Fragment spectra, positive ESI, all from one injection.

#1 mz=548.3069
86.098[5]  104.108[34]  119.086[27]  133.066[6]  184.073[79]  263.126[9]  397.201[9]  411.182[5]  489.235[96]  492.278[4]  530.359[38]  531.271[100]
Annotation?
Neutral losses: C3H9N to 489.235. By mass alone: 119.086 C9H11+, 104.108 C5H14NO+. Observed at 116 s.

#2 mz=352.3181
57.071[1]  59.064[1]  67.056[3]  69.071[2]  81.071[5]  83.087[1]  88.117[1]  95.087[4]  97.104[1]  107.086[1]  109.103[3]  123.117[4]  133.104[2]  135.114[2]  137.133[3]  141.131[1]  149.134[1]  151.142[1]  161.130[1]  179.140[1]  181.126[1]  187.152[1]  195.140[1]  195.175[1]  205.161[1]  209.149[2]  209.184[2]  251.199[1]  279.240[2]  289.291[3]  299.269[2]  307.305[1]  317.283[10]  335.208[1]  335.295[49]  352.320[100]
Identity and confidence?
Tentative composition C22H42NO2+. A better scan would help confirm this. Confidence 0.80. Observed at 117 s.
Peak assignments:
- 352.320: precursor
- 335.295: C22H39O2+ (loss of NH3)
- 137.133: C10H17+
- 123.117: C9H15+
- 81.071: C6H9+

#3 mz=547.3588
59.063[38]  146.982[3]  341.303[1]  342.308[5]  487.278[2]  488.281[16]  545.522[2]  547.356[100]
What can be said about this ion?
Tentative composition C27H56KO8+. Another ion of the same compound would help confirm this. Observed at 124 s.

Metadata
Organism: Rattus norvegicus
This injection: method: RP LC-QTOF; sex: Male; time: 126 week of age; material: plasma; strain: high capacity runner (HCR); treatment: untrained control
Dataset: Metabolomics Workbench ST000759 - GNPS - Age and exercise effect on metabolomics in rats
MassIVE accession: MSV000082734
